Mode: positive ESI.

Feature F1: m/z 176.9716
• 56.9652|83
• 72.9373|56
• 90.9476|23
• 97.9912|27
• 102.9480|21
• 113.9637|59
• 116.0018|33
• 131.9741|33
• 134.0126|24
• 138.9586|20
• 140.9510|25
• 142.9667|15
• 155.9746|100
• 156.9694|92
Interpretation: Likely inorganic or metal-containing ion. (p = 0.80). Retention time: 869 s.

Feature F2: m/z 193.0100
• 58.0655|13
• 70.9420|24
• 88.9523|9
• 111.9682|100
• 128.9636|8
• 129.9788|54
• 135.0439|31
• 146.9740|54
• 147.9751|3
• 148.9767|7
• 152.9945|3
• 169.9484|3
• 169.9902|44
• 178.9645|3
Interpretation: Likely inorganic or metal-containing ion. (p = 0.80). Retention time: 864 s.

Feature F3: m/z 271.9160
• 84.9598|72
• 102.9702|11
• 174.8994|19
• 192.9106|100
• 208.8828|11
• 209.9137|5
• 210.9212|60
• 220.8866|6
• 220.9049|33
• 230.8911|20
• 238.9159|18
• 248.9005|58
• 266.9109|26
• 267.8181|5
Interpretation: Likely inorganic or metal-containing ion. (p = 0.80). Retention time: 390 s.

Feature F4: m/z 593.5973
• 309.3257|28 C20H41N2+
• 310.3092|100 C20H40NO+
• 311.3130|5
• 327.3360|17 C20H43N2O+
Interpretation: Tentatively CCCCCCCCCCCCCCCCCC(=O)NCCNC(=O)CCCCCCCCCCCCCCCCC or a related isomer (C38H76N2O2, [M+H]+). Class: Fatty Acyls. (p = 0.52). Retention time: 765 s.
Structure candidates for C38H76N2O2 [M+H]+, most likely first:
0.44 CCCCCCCCCCCCCCCCCC(=O)NCCNC(=O)CCCCCCCCCCCCCCCCC
0.56 other

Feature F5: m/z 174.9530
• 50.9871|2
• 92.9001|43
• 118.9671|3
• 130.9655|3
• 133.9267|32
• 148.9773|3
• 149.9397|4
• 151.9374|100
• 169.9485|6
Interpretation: Likely inorganic or metal-containing ion. (p = 0.80). Retention time: 403 s.

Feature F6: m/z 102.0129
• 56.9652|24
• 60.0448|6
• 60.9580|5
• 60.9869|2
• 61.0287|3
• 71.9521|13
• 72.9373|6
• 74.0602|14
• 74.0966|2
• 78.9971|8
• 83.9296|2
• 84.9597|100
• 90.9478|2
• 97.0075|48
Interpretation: Likely inorganic or metal-containing ion. (p = 0.80). Retention time: 417 s.

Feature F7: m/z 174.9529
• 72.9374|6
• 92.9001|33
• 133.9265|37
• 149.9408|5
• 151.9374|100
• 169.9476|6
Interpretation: Likely inorganic or metal-containing ion. (p = 0.80). Retention time: 452 s.

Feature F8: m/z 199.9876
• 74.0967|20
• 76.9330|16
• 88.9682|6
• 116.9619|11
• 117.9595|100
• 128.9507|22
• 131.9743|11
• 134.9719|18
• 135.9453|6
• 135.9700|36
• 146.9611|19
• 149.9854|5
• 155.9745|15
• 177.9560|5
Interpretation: Likely inorganic or metal-containing ion. (p = 0.80). Retention time: 856 s.

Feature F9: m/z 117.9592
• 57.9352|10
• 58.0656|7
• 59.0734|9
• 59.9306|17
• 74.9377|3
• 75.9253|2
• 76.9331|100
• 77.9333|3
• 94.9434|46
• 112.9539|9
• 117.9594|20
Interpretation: Likely inorganic or metal-containing ion. (p = 0.80). Retention time: 837 s.

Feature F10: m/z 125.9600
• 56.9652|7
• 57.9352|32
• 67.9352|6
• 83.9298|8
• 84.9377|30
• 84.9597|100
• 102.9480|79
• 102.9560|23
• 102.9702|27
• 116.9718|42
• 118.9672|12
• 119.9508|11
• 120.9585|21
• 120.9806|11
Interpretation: Likely inorganic or metal-containing ion. (p = 0.80). Retention time: 844 s.

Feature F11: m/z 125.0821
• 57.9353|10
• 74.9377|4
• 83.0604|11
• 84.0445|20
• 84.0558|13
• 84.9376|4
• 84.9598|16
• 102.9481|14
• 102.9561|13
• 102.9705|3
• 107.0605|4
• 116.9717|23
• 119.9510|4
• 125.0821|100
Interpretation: No formula scored well. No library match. Retention time: 628 s.

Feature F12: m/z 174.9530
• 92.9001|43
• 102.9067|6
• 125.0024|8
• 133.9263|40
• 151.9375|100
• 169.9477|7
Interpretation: Likely inorganic or metal-containing ion. (p = 0.80). Retention time: 522 s.

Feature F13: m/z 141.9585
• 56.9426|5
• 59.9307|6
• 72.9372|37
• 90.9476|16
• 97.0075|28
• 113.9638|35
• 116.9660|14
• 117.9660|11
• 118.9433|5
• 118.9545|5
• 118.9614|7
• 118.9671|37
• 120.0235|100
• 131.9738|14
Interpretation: Likely inorganic or metal-containing ion. (p = 0.80). Retention time: 587 s.

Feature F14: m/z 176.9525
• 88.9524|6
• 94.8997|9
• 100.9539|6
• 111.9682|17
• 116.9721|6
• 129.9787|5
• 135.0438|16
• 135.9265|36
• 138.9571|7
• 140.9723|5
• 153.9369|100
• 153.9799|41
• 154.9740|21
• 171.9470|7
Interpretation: Likely inorganic or metal-containing ion. (p = 0.80). Retention time: 362 s.

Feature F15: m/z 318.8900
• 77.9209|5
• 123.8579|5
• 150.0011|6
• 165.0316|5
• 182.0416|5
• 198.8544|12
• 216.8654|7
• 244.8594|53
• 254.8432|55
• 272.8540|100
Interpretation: Likely inorganic or metal-containing ion. (p = 0.80). Retention time: 868 s.

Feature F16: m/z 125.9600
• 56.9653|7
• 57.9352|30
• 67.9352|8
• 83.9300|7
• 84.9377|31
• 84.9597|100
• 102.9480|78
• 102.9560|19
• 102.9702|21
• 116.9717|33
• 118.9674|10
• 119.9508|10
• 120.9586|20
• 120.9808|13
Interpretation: Likely inorganic or metal-containing ion. (p = 0.80). Retention time: 364 s.

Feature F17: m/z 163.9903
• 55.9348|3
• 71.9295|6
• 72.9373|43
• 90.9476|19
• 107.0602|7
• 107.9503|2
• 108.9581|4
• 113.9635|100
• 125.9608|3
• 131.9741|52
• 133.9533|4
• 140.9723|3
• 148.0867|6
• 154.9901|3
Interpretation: Likely inorganic or metal-containing ion. (p = 0.80). Retention time: 833 s.

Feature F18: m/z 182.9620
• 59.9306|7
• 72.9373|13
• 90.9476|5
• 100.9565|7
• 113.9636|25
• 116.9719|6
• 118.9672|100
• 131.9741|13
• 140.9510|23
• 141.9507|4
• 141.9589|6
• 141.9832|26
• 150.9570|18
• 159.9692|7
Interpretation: Likely inorganic or metal-containing ion. (p = 0.80). Retention time: 372 s.

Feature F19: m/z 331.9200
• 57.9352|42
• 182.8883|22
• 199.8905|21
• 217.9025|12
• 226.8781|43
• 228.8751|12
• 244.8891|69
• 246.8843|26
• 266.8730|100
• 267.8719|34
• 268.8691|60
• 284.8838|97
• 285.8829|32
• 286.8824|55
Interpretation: Likely inorganic or metal-containing ion. (p = 0.80). Retention time: 839 s.

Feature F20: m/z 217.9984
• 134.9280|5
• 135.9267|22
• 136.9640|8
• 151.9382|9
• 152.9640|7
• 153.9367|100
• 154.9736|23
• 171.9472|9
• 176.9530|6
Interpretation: Likely inorganic or metal-containing ion. (p = 0.65). Retention time: 369 s.

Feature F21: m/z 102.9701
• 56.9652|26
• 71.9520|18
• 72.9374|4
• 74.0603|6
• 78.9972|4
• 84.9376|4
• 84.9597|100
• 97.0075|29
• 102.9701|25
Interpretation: Likely inorganic or metal-containing ion. (p = 0.80). Retention time: 416 s.

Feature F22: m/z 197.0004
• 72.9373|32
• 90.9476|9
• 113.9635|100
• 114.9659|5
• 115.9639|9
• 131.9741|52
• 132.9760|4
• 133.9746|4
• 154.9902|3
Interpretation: Likely inorganic or metal-containing ion. (p = 0.80). Retention time: 363 s.

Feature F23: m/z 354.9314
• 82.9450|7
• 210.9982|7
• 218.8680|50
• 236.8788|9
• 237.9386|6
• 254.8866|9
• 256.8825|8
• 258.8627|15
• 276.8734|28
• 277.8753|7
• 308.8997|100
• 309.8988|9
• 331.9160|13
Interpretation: Likely inorganic or metal-containing ion. (p = 0.80). Retention time: 834 s.

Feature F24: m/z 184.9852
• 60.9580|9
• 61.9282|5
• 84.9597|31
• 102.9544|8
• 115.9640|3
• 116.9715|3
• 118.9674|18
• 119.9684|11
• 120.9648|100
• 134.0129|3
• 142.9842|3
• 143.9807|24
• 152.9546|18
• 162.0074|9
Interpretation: Likely inorganic or metal-containing ion. (p = 0.80). Retention time: 370 s.

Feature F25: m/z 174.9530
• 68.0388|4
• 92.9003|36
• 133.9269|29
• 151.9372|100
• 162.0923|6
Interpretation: Likely inorganic or metal-containing ion. (p = 0.80). Retention time: 553 s.

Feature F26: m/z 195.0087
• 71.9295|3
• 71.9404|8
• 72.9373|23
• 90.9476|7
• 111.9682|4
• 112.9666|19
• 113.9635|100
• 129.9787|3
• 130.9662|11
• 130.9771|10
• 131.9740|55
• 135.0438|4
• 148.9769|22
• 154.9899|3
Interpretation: Likely inorganic or metal-containing ion. (p = 0.80). Retention time: 836 s.

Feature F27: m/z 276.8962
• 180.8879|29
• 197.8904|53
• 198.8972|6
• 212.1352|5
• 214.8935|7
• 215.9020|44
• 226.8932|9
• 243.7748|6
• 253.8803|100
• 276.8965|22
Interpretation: Likely inorganic or metal-containing ion. (p = 0.80). Retention time: 401 s.

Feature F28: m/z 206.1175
• 58.0655|54 C3H8N+
• 72.9373|6
• 80.9479|15
• 113.9635|47
• 115.9640|36
• 123.0439|32 C7H7O2+ loss of C5H9N
• 131.9741|25
• 133.9745|15
• 149.0597|21 C9H9O2+ loss of C3H7N
• 161.0957|7 C11H13O+ loss of CH3NO
• 164.1062|6 C10H14NO+ loss of C2H2O
• 165.0907|10 C10H13O2+ loss of C2H3N
• 189.0906|25 C12H13O2+ loss of NH3
• 206.1170|100 C12H16NO2+ precursor
Interpretation: Ion formula C12H16NO2+; adduct and structure open. A better scan would help confirm this. (p = 0.97). Retention time: 828 s.

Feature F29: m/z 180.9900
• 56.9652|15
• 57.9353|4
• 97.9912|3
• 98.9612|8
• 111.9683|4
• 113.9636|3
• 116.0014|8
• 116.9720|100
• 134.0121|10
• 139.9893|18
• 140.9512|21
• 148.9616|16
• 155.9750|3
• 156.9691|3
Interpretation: Likely inorganic or metal-containing ion. (p = 0.80). Retention time: 887 s.

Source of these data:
Mass spectrometer: Q Exactive
Run type: blank
Method: C18 positive mode Q Exactive
Study: ONR Primary - Human-Plasma
